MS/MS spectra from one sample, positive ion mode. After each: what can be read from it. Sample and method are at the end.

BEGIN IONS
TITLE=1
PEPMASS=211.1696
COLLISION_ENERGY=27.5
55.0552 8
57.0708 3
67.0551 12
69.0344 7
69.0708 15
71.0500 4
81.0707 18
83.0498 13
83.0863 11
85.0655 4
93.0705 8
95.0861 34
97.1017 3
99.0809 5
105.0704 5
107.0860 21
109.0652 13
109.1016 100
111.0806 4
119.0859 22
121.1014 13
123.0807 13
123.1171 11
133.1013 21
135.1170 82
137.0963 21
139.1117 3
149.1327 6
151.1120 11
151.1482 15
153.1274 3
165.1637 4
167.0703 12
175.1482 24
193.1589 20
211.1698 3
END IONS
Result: C13H23O2+; most likely C13H22O2 as [M+H]+. No structure assigned. Confidence 0.83.
Peaks: 55.0552: C4H7+ | 67.0551: C5H7+ | 69.0344: C4H5O+ | 69.0708: C5H9+ | 81.0707: C6H9+ | 83.0498: C5H7O+ | 83.0863: C6H11+ | 93.0705: C7H9+ | 95.0861: C7H11+ | 99.0809: C6H11O+ | 105.0704: C8H9+ | 107.0860: C8H11+ | 109.0652: C7H9O+ | 109.1016: C8H13+ | 111.0806: C7H11O+ | 121.1014: C9H13+ | 123.0807: C8H11O+ | 123.1171: C9H15+ | 133.1013: C10H13+ | 135.1170: C10H15+ | 137.0963: C9H13O+ | 149.1327: C11H17+ | 151.1120: C10H15O+ | 151.1482: C11H19+ | 175.1482: C13H19+ | 193.1589: C13H21O+ | 211.1698: C13H23O2+ precursor

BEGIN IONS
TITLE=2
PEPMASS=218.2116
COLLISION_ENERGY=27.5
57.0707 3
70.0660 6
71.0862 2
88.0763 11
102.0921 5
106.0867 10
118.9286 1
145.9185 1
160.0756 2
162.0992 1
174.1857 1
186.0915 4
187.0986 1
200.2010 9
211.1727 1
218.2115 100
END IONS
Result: Tentatively 2-[2-hydroxyethyl(octyl)amino]ethanol, CCCCCCCCN(CCO)CCO (C12H27NO2, [M+H]+). Class: Organonitrogen compounds. Confidence 0.58.
Candidates, with the chance of each: 2-[2-hydroxyethyl(octyl)amino]ethanol, CCCCCCCCN(CCO)CCO as [M+H]+ (0.58) | Dodecanoic acid, CCCCCCCCCCCC(=O)O as [M+NH4]+ (0.07) | none of these (0.35)
Peaks: 57.0707: C4H9+ | 70.0660: C4H8N+ | 71.0862: C5H11+ | 88.0763: C4H10NO+ | 102.0921: C5H12NO+ | 106.0867: C4H12NO2+ | 174.1857: C10H24NO+ | 200.2010: C12H26NO+ | 218.2115: C12H28NO2+ precursor

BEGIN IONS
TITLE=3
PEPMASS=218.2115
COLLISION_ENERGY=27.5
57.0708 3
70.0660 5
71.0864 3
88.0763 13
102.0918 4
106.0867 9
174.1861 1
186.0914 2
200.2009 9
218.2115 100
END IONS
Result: Tentatively 2-[2-hydroxyethyl(octyl)amino]ethanol, CCCCCCCCN(CCO)CCO (C12H27NO2, [M+H]+). Class: Organonitrogen compounds. Confidence 0.60.
Candidates, with the chance of each: 2-[2-hydroxyethyl(octyl)amino]ethanol, CCCCCCCCN(CCO)CCO as [M+H]+ (0.60) | Dodecanoic acid, CCCCCCCCCCCC(=O)O as [M+NH4]+ (0.07) | none of these (0.33)
Peaks: 57.0708: C4H9+ | 70.0660: C4H8N+ | 71.0864: C5H11+ | 88.0763: C4H10NO+ | 102.0918: C5H12NO+ | 106.0867: C4H12NO2+ | 174.1861: C10H24NO+ | 200.2009: C12H26NO+ | 218.2115: C12H28NO2+ precursor

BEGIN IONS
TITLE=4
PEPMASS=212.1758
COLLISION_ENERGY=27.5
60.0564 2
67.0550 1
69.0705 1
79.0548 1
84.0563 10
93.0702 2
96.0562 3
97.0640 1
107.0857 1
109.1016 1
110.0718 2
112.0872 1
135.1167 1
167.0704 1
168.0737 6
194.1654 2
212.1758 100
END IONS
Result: C11H22N3O+; most likely C11H21N3O as [M+H]+. No structure assigned. Confidence 0.81.
Candidates for C11H21N3O [M+H]+, with the chance of each: 6-epi-monanchorin, CCCCCC1OC2CCC1NC(=N)N2 (0.10) | none of these (0.90)
Peaks: 67.0550: C5H7+ | 69.0705: C5H9+ | 79.0548: C6H7+ | 84.0563: C3H6N3+ | 93.0702: C7H9+ | 96.0562: C4H6N3+ | 107.0857: C8H11+ | 109.1016: C8H13+ | 110.0718: C5H8N3+ | 112.0872: C5H10N3+ | 135.1167: C10H15+ | 194.1654: C11H20N3+ | 212.1758: C11H22N3O+ precursor

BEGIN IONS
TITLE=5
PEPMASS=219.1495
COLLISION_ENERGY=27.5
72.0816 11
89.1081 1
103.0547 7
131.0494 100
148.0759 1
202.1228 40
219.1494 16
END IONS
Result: Tentatively Cinnamoyl putrescin, NCCCCNC(=O)C=Cc1ccccc1 (C13H18N2O, [M+H]+). Class: Cinnamic acids and derivatives. Confidence 0.67.
Candidates for C13H18N2O [M+H]+, with the chance of each: Cinnamoyl putrescin, NCCCCNC(=O)C=Cc1ccccc1 (0.67) | none of these (0.33)
Peaks: 72.0816: C4H10N+ | 103.0547: C8H7+ | 131.0494: C9H7O+ | 202.1228: C13H16NO+ | 219.1494: C13H19N2O+ precursor

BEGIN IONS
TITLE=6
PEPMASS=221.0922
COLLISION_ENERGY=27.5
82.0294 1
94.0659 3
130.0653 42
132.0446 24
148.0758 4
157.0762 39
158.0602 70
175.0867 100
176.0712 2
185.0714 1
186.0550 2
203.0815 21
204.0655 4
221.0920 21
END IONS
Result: Tentatively Oxindolylalanine, NC(CC1C(=O)Nc2ccccc21)C(=O)O (C11H12N2O3, [M+H]+). Class: Indoles and derivatives. Confidence 0.64.
Candidates for C11H12N2O3 [M+H]+, with the chance of each: Oxindolylalanine, NC(CC1C(=O)Nc2ccccc21)C(=O)O (0.64) | O=C(O)C1CC2c3ccccc3NOC2N1 (0.04) | 2-(3-amino-2-oxo-3,4-dihydro-1H-quinolin-4-yl)acetic acid, NC1C(=O)Nc2ccccc2C1CC(=O)O (0.04) | O=C(O)C1CC2(O)c3ccccc3NC2N1 (0.03) | none of these (0.25)
Peaks: 130.0653: C9H8N+ | 132.0446: C8H6NO+ | 148.0758: C9H10NO+ | 157.0762: C10H9N2+ | 158.0602: C10H8NO+ | 175.0867: C10H11N2O+ | 203.0815: C11H11N2O2+ | 221.0920: C11H13N2O3+ precursor

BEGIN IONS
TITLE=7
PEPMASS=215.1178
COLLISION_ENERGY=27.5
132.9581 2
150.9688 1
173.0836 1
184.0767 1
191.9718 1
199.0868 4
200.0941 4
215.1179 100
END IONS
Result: C13H15N2O+; most likely C13H14N2O as [M+H]+. No structure assigned. Confidence 0.73.
Peaks: 173.0836: C11H11NO+• | 184.0767: C12H10NO+ | 199.0868: C12H11N2O+ | 200.0941: C12H12N2O+• | 215.1179: C13H15N2O+ precursor

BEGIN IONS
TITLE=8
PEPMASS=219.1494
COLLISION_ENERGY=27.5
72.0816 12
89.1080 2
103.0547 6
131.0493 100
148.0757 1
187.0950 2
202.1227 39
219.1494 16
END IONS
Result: Tentatively Cinnamoyl putrescin, NCCCCNC(=O)C=Cc1ccccc1 (C13H18N2O, [M+H]+). Class: Cinnamic acids and derivatives. Confidence 0.67.
Candidates for C13H18N2O [M+H]+, with the chance of each: Cinnamoyl putrescin, NCCCCNC(=O)C=Cc1ccccc1 (0.67) | none of these (0.33)
Peaks: 72.0816: C4H10N+ | 103.0547: C8H7+ | 131.0493: C9H7O+ | 202.1227: C13H16NO+ | 219.1494: C13H19N2O+ precursor

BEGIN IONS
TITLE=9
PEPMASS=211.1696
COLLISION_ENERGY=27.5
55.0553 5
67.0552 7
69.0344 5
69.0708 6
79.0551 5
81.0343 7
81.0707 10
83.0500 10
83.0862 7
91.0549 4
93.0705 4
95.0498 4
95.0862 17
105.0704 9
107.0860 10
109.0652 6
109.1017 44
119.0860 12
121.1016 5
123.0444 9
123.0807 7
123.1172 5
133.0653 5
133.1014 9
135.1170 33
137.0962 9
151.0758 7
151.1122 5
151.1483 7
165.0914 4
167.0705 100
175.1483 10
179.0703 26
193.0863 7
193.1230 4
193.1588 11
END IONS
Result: C13H23O2+; most likely C13H22O2 as [M+H]+. No structure assigned. Much of the strong signal is not assigned to this ion.

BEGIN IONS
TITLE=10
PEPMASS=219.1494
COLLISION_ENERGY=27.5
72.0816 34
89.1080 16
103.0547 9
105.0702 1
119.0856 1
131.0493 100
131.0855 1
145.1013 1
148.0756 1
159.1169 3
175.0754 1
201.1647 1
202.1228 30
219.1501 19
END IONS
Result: Tentatively Cinnamoyl putrescin, NCCCCNC(=O)C=Cc1ccccc1 (C13H18N2O, [M+H]+). Class: Cinnamic acids and derivatives. Confidence 0.67.
Candidates for C13H18N2O [M+H]+, with the chance of each: Cinnamoyl putrescin, NCCCCNC(=O)C=Cc1ccccc1 (0.67) | none of these (0.33)
Peaks: 72.0816: C4H10N+ | 89.1080: C4H13N2+ | 103.0547: C8H7+ | 131.0493: C9H7O+ | 202.1228: C13H16NO+ | 219.1501: C13H19N2O+ precursor

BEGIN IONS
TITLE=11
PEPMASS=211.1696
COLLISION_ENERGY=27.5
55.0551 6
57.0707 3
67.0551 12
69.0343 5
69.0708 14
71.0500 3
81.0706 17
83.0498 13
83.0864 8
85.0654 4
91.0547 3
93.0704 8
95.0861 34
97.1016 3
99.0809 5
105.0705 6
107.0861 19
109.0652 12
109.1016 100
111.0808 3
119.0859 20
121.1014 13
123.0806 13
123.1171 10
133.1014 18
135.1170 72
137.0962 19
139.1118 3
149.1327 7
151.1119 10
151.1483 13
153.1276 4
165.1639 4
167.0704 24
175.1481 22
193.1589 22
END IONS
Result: C13H23O2+; most likely C13H22O2 as [M+H]+. No structure assigned. Confidence 0.83.
Peaks: 55.0551: C4H7+ | 67.0551: C5H7+ | 69.0343: C4H5O+ | 69.0708: C5H9+ | 81.0706: C6H9+ | 83.0498: C5H7O+ | 83.0864: C6H11+ | 93.0704: C7H9+ | 95.0861: C7H11+ | 99.0809: C6H11O+ | 105.0705: C8H9+ | 107.0861: C8H11+ | 109.0652: C7H9O+ | 109.1016: C8H13+ | 121.1014: C9H13+ | 123.0806: C8H11O+ | 123.1171: C9H15+ | 133.1014: C10H13+ | 135.1170: C10H15+ | 137.0962: C9H13O+ | 149.1327: C11H17+ | 151.1119: C10H15O+ | 151.1483: C11H19+ | 175.1481: C13H19+ | 193.1589: C13H21O+

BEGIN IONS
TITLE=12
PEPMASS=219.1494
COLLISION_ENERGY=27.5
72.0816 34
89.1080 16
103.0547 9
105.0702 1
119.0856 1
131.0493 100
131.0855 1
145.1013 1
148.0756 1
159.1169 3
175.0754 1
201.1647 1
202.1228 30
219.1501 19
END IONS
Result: Tentatively Cinnamoyl putrescin, NCCCCNC(=O)C=Cc1ccccc1 (C13H18N2O, [M+H]+). Class: Cinnamic acids and derivatives. Confidence 0.67.
Candidates for C13H18N2O [M+H]+, with the chance of each: Cinnamoyl putrescin, NCCCCNC(=O)C=Cc1ccccc1 (0.67) | none of these (0.33)
Peaks: 72.0816: C4H10N+ | 89.1080: C4H13N2+ | 103.0547: C8H7+ | 131.0493: C9H7O+ | 202.1228: C13H16NO+ | 219.1501: C13H19N2O+ precursor

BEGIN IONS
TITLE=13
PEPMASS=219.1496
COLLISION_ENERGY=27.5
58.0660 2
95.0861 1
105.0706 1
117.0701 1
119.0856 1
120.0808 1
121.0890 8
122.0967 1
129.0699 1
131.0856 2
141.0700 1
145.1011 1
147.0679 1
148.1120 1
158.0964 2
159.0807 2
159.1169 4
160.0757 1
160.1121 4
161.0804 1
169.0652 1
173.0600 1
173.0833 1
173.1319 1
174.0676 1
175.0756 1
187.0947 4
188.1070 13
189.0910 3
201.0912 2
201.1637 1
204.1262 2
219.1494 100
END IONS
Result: Ion formula probably C13H19N2O+. Confidence 0.87.
Candidates for C13H18N2O [M+H]+, with the chance of each: Eseroline, CN1CCC2(C)c3cc(O)ccc3N(C)C12 (0.25) | none of these (0.75)
Peaks: 58.0660: C3H8N+ | 95.0861: C7H11+ | 117.0701: C9H9+ | 119.0856: C9H11+ | 120.0808: C8H10N+ | 121.0890: C8H11N+• | 122.0967: C8H12N+ | 129.0699: C10H9+ | 131.0856: C10H11+ | 141.0700: C11H9+ | 145.1011: C11H13+ | 147.0679: C9H9NO+• | 148.1120: C10H14N+ | 158.0964: C11H12N+ | 159.0807: C11H11O+ | 159.1169: C12H15+ | 160.0757: C10H10NO+ | 160.1121: C11H14N+ | 173.0833: C11H11NO+• | 188.1070: C12H14NO+ | 204.1262: C12H16N2O+• | 219.1494: C13H19N2O+ precursor

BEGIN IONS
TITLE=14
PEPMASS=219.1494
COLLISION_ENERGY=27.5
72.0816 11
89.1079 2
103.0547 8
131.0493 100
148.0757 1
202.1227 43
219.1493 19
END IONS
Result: Tentatively Cinnamoyl putrescin, NCCCCNC(=O)C=Cc1ccccc1 (C13H18N2O, [M+H]+). Class: Cinnamic acids and derivatives. Confidence 0.67.
Candidates for C13H18N2O [M+H]+, with the chance of each: Cinnamoyl putrescin, NCCCCNC(=O)C=Cc1ccccc1 (0.67) | none of these (0.33)
Peaks: 72.0816: C4H10N+ | 103.0547: C8H7+ | 131.0493: C9H7O+ | 202.1227: C13H16NO+ | 219.1493: C13H19N2O+ precursor

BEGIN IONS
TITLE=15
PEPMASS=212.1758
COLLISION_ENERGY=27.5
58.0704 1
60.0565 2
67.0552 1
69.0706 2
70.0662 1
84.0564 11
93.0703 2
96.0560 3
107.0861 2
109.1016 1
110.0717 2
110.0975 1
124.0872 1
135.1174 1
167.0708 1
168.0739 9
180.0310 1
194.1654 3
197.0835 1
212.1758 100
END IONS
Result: C11H22N3O+; most likely C11H21N3O as [M+H]+. No structure assigned. Confidence 0.81.
Candidates for C11H21N3O [M+H]+, with the chance of each: 6-epi-monanchorin, CCCCCC1OC2CCC1NC(=N)N2 (0.10) | none of these (0.90)
Peaks: 67.0552: C5H7+ | 69.0706: C5H9+ | 70.0662: C4H8N+ | 84.0564: C3H6N3+ | 93.0703: C7H9+ | 96.0560: C4H6N3+ | 107.0861: C8H11+ | 109.1016: C8H13+ | 110.0717: C5H8N3+ | 110.0975: C7H12N+ | 124.0872: C6H10N3+ | 135.1174: C10H15+ | 194.1654: C11H20N3+ | 212.1758: C11H22N3O+ precursor

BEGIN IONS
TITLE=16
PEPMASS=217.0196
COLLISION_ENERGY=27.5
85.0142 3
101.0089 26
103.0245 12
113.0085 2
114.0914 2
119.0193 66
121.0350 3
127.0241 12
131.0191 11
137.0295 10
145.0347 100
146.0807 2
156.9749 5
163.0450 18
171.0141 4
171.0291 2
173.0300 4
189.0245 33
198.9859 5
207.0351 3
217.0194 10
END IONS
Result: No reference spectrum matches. No confident formula. Neutral losses: CO to 189.0245, C3H2O3 to 131.0191.

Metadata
Species named by the depositors: Selaginella moellendorffii
Acquired on: Q Exactive
Title: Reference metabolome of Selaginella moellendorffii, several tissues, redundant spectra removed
